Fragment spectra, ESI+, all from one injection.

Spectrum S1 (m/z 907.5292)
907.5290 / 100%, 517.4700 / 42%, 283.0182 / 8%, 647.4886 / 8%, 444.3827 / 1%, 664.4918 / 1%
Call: Composition C47H81NaO13P+; not identified further. Another ion of the same compound would help confirm this. tR 315 s.

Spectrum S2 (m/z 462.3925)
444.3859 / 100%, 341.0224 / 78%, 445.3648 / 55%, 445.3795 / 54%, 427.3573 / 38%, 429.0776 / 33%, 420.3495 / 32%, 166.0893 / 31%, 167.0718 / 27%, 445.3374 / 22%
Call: Losses from the precursor: H2O + NH3 to 427.3573, C3H6 to 420.3495. tR 327 s.

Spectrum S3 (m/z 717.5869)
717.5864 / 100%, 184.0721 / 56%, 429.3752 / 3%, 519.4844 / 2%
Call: Composition C40H82N2O6P+; not identified further. tR 327 s.

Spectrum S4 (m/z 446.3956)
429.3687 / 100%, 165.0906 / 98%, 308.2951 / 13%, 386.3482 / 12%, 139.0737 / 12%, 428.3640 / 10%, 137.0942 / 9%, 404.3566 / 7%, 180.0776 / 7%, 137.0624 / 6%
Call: Best ion formula, uncertain: C29H52NO2+. Another ion of the same compound would help confirm this. tR 329 s.

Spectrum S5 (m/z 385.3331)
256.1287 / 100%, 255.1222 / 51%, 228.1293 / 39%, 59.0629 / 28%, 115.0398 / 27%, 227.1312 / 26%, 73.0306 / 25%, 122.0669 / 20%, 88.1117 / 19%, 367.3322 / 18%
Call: Fragments with one fitting formula: 115.0398 C5H7O3+, 88.1117 C5H14N+. tR 332 s.

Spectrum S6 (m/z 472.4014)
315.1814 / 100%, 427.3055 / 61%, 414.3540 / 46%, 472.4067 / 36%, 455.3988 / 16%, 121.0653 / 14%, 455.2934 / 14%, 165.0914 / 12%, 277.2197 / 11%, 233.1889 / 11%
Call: Fragments with one fitting formula: 121.0653 C8H9O+. tR 336 s.

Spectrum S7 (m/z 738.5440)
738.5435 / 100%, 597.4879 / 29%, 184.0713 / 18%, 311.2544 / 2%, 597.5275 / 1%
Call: Best ion formula, uncertain: C42H77NO7P+. Estimated probability 0.80. tR 344 s.

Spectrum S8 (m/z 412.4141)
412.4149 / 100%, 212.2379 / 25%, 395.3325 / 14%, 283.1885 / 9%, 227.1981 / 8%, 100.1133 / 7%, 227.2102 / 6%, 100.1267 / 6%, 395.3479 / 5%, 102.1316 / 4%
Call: Best ion formula, uncertain: C26H54NO2+. tR 347 s.

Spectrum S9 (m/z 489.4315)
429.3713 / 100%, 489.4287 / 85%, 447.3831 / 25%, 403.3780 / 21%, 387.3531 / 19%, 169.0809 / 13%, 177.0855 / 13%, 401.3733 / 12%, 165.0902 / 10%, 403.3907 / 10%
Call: Ranked ion formulas (unconfirmed): C32H57O3+ (38% of fragment height). tR 355 s.

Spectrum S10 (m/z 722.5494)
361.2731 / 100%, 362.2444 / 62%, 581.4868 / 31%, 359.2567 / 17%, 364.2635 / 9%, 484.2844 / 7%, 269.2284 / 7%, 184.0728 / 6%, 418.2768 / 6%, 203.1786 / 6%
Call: Tentatively the lipid HexCer 34:1;O2 (C40H77NO8, [M+Na]+). Another ion of the same compound would help confirm this. Estimated probability 0.67. tR 366 s.

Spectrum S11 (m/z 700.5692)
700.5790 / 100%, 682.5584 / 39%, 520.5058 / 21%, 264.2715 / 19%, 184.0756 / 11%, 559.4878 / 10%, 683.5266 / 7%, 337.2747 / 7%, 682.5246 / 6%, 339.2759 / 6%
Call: Losses from the precursor: H2O to 682.5584, C6H12O6 to 520.5058. tR 370 s.

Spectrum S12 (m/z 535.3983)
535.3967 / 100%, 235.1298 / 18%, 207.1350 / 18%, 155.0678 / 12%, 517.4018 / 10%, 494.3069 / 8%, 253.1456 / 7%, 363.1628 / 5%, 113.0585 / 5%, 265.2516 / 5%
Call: Best ion formula, uncertain: C32H55O6+. A better scan would help confirm this. tR 396 s.

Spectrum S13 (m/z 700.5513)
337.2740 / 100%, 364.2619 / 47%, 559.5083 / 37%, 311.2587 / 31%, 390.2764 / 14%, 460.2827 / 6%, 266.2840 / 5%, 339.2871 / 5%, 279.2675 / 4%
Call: Ranked ion formulas (unconfirmed): C43H74NO6+ (87% of fragment height). tR 396 s.

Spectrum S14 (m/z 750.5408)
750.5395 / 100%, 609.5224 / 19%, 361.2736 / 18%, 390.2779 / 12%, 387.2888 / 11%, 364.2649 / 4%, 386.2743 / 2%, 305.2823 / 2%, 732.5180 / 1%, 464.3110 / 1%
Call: Losses from the precursor: C2H8NO4P to 609.5224. Composition C43H77NO7P+; not identified further. Estimated probability 0.99. tR 396 s.

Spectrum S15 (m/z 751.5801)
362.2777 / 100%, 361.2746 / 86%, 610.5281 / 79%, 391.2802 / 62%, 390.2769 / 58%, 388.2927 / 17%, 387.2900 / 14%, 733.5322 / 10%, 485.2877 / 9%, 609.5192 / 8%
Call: Ranked ion formulas (unconfirmed): C43H79N2O8+ (90% of fragment height). tR 407 s.

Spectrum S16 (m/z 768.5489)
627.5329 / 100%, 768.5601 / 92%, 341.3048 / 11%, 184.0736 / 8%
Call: Losses from the precursor: C2H8NO4P to 627.5329. Best ion formula, uncertain: C43H79NO8P+. Class: Glycerophospholipids. Estimated probability 0.89. tR 419 s.

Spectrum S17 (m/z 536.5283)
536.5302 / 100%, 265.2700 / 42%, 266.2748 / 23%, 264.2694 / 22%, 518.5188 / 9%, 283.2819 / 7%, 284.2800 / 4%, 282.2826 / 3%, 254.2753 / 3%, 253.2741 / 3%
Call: Losses from the precursor: H2O to 518.5188. Best ion formula, uncertain: C35H68NO2+. What was isolated is the M+2 isotope of that ion. tR 421 s.

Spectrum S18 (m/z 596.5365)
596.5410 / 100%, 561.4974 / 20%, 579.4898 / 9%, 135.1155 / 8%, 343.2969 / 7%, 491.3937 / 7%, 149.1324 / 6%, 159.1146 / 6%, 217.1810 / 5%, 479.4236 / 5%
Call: Fragments with one fitting formula: 149.1324 C11H17+. tR 421 s.

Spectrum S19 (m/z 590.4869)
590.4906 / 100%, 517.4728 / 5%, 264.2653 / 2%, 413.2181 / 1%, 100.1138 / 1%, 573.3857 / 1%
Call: Tentatively the lipid Cer 35:1;O2 (C35H69NO3, [M+K]+). Another ion of the same compound would help confirm this. Estimated probability 0.59. tR 430 s.

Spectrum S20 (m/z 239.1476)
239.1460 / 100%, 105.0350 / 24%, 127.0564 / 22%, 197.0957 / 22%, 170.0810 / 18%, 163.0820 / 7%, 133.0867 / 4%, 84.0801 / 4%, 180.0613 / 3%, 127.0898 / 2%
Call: Fragments with one fitting formula: 84.0801 C5H10N+. tR 439 s.

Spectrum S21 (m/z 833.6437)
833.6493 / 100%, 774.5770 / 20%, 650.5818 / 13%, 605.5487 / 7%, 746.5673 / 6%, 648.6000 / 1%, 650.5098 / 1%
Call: Losses from the precursor: C3H9N to 774.5770. C47H91N2NaO6P+; most likely C47H91N2O6P as [M+Na]+. No structure assigned. Estimated probability 0.84. tR 443 s.

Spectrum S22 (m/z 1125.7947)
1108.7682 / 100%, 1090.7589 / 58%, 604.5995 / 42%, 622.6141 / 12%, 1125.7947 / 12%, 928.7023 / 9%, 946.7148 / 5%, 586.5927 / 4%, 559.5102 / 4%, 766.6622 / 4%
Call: Losses from the precursor: NH3 to 1108.7682, H2O + NH3 to 1090.7589. C58H113N2O18+; most likely C58H109NO18 as [M+NH4]+. No structure assigned. Estimated probability 0.95. tR 446 s.
Ranked candidates for C58H109NO18 [M+NH4]+: 7% CCCCCCCCCCCCCC=CC(O)C(COC1OC(CO)C(OC2OC(CO)C(OC3OC(CO)C(O)C(O)C3O)C(O)C2O)C(O)C1O)NC(=O)CCCCCCCCCCCCCCCCCCCCC | 6% iGb3Cer d18:0/22:1, CCCCCCCCC=CCCCCCCCCCCCC(=O)NC(COC1OC(CO)C(OC2OC(CO)C(O)C(OC3OC(CO)C(O)C(O)C3O)C2O)C(O)C1O)C(O)CCCCCCCCCCCCCCC | 3% CCCCCCCCCCCCCC=CC(O)C(COC1OC(COC2OC(CO)C(OC3OC(CO)C(O)C(O)C3O)C(O)C2O)C(O)C(O)C1O)NC(=O)CCCCCCCCCCCCCCCCCCCCC | 84% not listed

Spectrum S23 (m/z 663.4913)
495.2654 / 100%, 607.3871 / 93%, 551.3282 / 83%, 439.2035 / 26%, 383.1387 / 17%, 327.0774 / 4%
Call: Composition C41H68NaO5+; not identified further. Another ion of the same compound would help confirm this. tR 448 s.

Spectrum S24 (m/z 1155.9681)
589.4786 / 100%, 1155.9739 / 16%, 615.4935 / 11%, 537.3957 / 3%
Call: Best ion formula, uncertain: C70H132NaO10+. Another ion of the same compound would help confirm this. Much of the strong signal is not assigned to this ion. tR 449 s.

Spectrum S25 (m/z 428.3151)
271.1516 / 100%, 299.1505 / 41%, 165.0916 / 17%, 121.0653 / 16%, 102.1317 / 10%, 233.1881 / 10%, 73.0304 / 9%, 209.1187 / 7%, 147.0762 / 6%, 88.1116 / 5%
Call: Fragments with one fitting formula: 147.0762 C5H11N2O3+, 121.0653 C8H9O+, 88.1116 C5H14N+. tR 452 s.

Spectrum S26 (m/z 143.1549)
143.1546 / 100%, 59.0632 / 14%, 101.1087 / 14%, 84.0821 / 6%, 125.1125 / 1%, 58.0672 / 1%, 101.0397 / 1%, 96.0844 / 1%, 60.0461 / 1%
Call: Losses from the precursor: C3H6 to 101.1087, C3H9N to 84.0821. tR 470 s.

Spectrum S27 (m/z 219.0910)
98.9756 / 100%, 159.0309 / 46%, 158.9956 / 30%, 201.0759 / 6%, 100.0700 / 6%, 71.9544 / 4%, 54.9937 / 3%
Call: Reads as metal adduct ion. Estimated probability 0.71. tR 472 s.

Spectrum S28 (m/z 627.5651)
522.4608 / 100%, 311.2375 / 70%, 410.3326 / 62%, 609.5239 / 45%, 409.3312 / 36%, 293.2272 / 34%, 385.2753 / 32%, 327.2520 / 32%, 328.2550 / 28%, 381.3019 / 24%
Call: Composition C37H75N2O5+; not identified further. Another ion of the same compound would help confirm this. tR 473 s.

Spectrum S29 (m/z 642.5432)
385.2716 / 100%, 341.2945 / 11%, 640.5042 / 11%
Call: C41H72NO4+; most likely C41H68O4 as [M+NH4]+. No structure assigned. Estimated probability 0.96. tR 474 s.

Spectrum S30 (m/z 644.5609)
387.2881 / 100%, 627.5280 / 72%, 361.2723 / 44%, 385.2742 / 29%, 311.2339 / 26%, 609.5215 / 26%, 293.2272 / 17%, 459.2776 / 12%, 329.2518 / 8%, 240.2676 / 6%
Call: Best ion formula, uncertain: C41H74NO4+. tR 476 s.

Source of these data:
Organism or sample type: Homo sapiens
Study design: Study of how chronic exercise training and an acute exercise session affect metabolic risk factors and adipose tissue in overweight adults. Adipose tissue was sampled before and one hour after a 1 h exercise session. Pooled plasma, lipid standards and experiment pools serve as controls.
Sample metadata: material: subcutaneous adipose tissue; method: QTOF positive mode; treatment: before acute exercise
Title: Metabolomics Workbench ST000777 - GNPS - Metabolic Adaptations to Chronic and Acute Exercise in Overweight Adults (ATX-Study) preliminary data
